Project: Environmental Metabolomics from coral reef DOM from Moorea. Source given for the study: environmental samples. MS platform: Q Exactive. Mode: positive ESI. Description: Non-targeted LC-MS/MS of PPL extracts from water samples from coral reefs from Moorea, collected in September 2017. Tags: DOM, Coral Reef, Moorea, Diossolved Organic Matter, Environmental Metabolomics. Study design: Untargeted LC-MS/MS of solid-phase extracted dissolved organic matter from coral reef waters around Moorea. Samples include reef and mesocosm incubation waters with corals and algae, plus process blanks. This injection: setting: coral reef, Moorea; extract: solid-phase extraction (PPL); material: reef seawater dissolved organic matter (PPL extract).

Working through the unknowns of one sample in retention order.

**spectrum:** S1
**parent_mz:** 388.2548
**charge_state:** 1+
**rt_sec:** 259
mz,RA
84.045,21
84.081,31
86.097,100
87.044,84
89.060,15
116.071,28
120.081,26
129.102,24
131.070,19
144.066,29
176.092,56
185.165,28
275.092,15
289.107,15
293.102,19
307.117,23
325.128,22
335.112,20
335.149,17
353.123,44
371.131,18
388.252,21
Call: Ion formula C16H38NO9+; adduct and structure open. A better scan would help confirm this. (p = 0.95).
Peak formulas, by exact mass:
  87.044: C4H7O2+
  89.060: C4H9O2+
  131.070: C6H11O3+
  176.092: C7H14NO4+
  388.252: precursor

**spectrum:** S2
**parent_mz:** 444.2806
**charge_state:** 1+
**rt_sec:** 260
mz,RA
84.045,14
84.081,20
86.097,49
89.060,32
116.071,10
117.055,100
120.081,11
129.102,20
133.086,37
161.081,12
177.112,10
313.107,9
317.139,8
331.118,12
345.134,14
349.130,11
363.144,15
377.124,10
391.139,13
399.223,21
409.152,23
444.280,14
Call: Ion formula C19H42NO10+; adduct and structure open. Likely class: Carboxylic acids and derivatives. A better scan would help confirm this. (p = 0.93).
Peak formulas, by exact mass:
  89.060: C4H9O2+
  117.055: C5H9O3+
  133.086: C6H13O3+
  161.081: C7H13O4+
  177.112: C8H17O4+
  399.223: C17H35O10+ (C2H7N lost)
  444.280: precursor

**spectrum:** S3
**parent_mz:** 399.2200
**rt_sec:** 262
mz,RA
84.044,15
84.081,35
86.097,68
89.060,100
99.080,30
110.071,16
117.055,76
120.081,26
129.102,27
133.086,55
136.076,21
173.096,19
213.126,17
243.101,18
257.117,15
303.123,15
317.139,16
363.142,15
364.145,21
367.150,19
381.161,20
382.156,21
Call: By mass alone: 136.076 C8H10NO+, 133.086 C6H13O3+, 129.102 C6H13N2O+, 120.081 C8H10N+, 117.055 C5H9O3+, 110.071 C5H8N3+, 99.080 C6H11O+, 89.060 C4H9O2+, 86.097 C5H12N+, 84.081 C5H10N+, 84.044 C4H6NO+. Formula: undetermined. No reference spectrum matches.

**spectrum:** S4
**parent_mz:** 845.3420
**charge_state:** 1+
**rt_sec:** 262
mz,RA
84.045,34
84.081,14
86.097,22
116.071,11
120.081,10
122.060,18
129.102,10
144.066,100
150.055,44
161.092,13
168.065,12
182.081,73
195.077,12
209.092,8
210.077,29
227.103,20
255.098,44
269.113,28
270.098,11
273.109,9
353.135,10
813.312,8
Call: By mass alone: 161.092 C6H13N2O3+, 144.066 C6H10NO3+, 129.102 C6H13N2O+, 122.060 C7H8NO+, 120.081 C8H10N+, 116.071 C5H10NO2+, 86.097 C5H12N+, 84.081 C5H10N+, 84.045 C4H6NO+. Formula: undetermined. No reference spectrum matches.

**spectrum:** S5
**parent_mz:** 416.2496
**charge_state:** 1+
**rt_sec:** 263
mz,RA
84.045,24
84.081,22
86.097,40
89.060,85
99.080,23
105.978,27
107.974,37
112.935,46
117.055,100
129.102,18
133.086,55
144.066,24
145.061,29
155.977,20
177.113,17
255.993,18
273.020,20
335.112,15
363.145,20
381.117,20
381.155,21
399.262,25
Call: Best ion formula, uncertain: C17H38NO10+. (p = 0.73).
Peak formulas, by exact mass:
  89.060: C4H9O2+
  99.080: C6H11O+
  117.055: C5H9O3+
  133.086: C6H13O3+
  155.977: CH2NO8+
  177.113: C8H17O4+

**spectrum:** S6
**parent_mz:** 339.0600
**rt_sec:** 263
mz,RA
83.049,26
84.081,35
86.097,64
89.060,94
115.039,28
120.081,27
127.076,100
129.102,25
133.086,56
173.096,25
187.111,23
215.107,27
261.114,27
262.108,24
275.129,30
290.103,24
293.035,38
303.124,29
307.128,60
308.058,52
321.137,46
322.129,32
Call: By mass alone: 133.086 C6H13O3+, 129.102 C6H13N2O+, 127.076 C7H11O2+, 120.081 C8H10N+, 115.039 C5H7O3+, 89.060 C4H9O2+, 86.097 C5H12N+, 84.081 C5H10N+, 83.049 C5H7O+. Formula: undetermined. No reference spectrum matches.

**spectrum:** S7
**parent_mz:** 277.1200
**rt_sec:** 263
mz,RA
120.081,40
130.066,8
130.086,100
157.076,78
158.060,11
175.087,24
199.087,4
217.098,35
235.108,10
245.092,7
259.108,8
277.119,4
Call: Ion C14H17N2O4+, likely [M+H]+ of C14H16N2O4; structure open. (p = 0.88).
Peak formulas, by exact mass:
  120.081: C8H10N+
  130.066: C9H8N+
  130.086: C6H12NO2+
  157.076: C10H9N2+
  158.060: C10H8NO+
  175.087: C10H11N2O+
  199.087: C12H11N2O+ (C2H6O3 lost)
  217.098: C12H13N2O2+ (C2H4O2 lost)
  235.108: C12H15N2O3+ (C2H2O lost)
  245.092: C13H13N2O3+ (CH4O lost)
  259.108: C14H15N2O3+ (H2O lost)
  277.119: precursor
Ranked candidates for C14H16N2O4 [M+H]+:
  COC(=O)C1CC2(O)c3ccccc3NC2N1C(C)=O (14%)
  COC(=O)C(Cc1c(O)[nH]c2ccccc12)NC(C)=O (5%)
  methyl 2-acetamido-3-(1-hydroxyindol-3-yl)propanoate, COC(=O)C(Cc1cn(O)c2ccccc12)NC(C)=O (4%)
  none of these (77%)

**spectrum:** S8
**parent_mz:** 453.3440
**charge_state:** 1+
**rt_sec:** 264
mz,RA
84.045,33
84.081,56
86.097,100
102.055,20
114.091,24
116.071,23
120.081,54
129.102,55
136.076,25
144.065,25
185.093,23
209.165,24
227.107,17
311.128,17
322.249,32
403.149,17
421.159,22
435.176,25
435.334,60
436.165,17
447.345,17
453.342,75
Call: Ion C24H45N4O4+, likely [M+H]+ of C24H44N4O4; structure open. A better scan would help confirm this. (p = 0.75).
Peak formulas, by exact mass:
  84.045: C4H6NO+
  84.081: C5H10N+
  86.097: C5H12N+
  102.055: C4H8NO2+
  114.091: C6H12NO+
  116.071: C5H10NO2+
  120.081: C8H10N+
  129.102: C6H13N2O+
  136.076: C8H10NO+
  144.065: C6H10NO3+
  185.093: C8H13N2O3+
  209.165: C12H21N2O+
  227.107: C15H15O2+
  322.249: C18H32N3O2+
  435.334: C24H43N4O3+ (H2O lost)
  453.342: precursor
Ranked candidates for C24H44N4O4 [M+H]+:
  O=C1CCCCCNC(=O)CCCCCNC(=O)CCCCC(=O)NCCCCCCN1 (in silico) (6%)
  O=C1CCCCC(=O)NCCCCCCNC(=O)CCCCC(=O)NCCCCCCN1 (6%)
  O=C1CCCCCNC(=O)CCCCCNC(=O)CCCCCNC(=O)CCCCCN1 (5%)
  none of these (83%)

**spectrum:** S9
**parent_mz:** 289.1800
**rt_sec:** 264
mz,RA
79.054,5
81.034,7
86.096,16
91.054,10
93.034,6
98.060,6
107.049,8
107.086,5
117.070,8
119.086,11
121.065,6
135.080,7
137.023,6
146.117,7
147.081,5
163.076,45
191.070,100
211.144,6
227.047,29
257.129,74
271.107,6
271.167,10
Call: By mass alone: 135.080 C9H11O+, 121.065 C8H9O+, 119.086 C9H11+, 117.070 C9H9+, 107.049 C7H7O+, 98.060 C5H8NO+, 93.034 C6H5O+, 91.054 C7H7+, 86.096 C5H12N+, 81.034 C5H5O+, 79.054 C6H7+. Formula: undetermined. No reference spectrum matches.

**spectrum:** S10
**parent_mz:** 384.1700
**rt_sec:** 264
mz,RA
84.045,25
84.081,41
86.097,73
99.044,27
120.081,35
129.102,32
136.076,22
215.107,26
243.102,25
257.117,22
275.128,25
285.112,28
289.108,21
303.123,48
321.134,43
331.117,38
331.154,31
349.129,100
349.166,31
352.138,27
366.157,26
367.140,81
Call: Likely metal adduct ion. (p = 0.61)

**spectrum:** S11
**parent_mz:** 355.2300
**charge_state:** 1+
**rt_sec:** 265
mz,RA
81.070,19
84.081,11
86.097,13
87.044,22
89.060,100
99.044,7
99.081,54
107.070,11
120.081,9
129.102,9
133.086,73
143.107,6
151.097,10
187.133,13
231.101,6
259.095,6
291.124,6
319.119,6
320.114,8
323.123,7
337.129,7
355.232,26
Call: By mass alone: 151.097 C6H15O4+, 143.107 C8H15O2+, 133.086 C6H13O3+, 129.102 C6H13N2O+, 120.081 C8H10N+, 107.070 C4H11O3+, 99.081 C6H11O+, 99.044 C5H7O2+, 89.060 C4H9O2+, 87.044 C4H7O2+, 86.097 C5H12N+, 84.081 C5H10N+, 81.070 C6H9+. Formula: undetermined. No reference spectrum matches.

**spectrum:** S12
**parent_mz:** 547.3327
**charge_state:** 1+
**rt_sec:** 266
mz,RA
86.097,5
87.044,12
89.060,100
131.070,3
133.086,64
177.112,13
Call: Likely dodecaethylene glycol, OCCOCCOCCOCCOCCOCCOCCOCCOCCOCCOCCOCCO (C24H50O13, [M+H]+). Likely class: Organooxygen compounds. (p = 0.84).
Peak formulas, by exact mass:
  87.044: C4H7O2+
  89.060: C4H9O2+
  133.086: C6H13O3+
  177.112: C8H17O4+
Ranked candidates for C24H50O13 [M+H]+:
  dodecaethylene glycol, OCCOCCOCCOCCOCCOCCOCCOCCOCCOCCOCCOCCO (84%)
  none of these (16%)

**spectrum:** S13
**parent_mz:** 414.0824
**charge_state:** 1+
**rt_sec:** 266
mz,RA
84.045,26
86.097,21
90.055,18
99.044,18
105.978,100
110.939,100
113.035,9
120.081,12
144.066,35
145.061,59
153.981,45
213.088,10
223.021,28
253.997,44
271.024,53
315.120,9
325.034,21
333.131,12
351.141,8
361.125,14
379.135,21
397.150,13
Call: Ion C13H24N3O6S3+, likely [M+H]+ of C13H23N3O6S3; structure open. A better scan would help confirm this. (p = 0.74).
Peak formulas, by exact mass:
  84.045: C4H6NO+
  86.097: C5H12N+
  90.055: C3H8NO2+
  99.044: C5H7O2+
  113.035: C4H5N2O2+
  120.081: C8H10N+
  144.066: C6H10NO3+
  145.061: C5H9N2O3+
  153.981: C2H4NO5S+
  223.021: C6H11N2O3S2+
  253.997: C7H12NO3S3+
  271.024: C7H15N2O3S3+
  325.034: C10H17N2O4S3+ (C3H7NO2 lost)
Ranked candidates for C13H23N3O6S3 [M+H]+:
  COC(=O)CNC(=O)C(CSSSC)NC(=O)CCC(N)C(=O)OC (in silico) (10%)
  none of these (90%)

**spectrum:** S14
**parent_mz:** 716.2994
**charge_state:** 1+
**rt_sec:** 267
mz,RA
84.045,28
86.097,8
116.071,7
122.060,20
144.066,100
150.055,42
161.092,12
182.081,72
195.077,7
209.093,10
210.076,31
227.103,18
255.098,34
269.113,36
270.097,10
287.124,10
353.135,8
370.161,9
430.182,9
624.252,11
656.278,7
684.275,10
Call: Best ion formula, uncertain: C30H46N5O15+. (p = 0.54).
Peak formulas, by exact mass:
  84.045: C4H6NO+
  86.097: C5H12N+
  116.071: C5H10NO2+
  122.060: C7H8NO+
  144.066: C6H10NO3+
  150.055: C8H8NO2+
  161.092: C6H13N2O3+
  182.081: C9H12NO3+
  195.077: C9H11N2O3+
  209.093: C10H13N2O3+
  210.076: C10H12NO4+
  227.103: C10H15N2O4+
  255.098: C11H15N2O5+
  269.113: C12H17N2O5+
  270.097: C12H16NO6+
  287.124: C12H19N2O6+
  353.135: C16H21N2O7+
  430.182: C18H28N3O9+
  624.252: C27H38N5O12+ (C3H8O3 lost)
  656.278: C28H42N5O13+ (C2H4O2 lost)
  684.275: C29H42N5O14+ (CH4O lost)

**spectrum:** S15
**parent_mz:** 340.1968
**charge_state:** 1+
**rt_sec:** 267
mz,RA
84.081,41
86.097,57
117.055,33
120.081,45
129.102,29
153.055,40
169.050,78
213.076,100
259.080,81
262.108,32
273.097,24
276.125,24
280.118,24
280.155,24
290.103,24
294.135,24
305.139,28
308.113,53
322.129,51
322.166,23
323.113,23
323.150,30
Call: Best ion formula, uncertain: C14H30NO8+. A better scan would help confirm this.
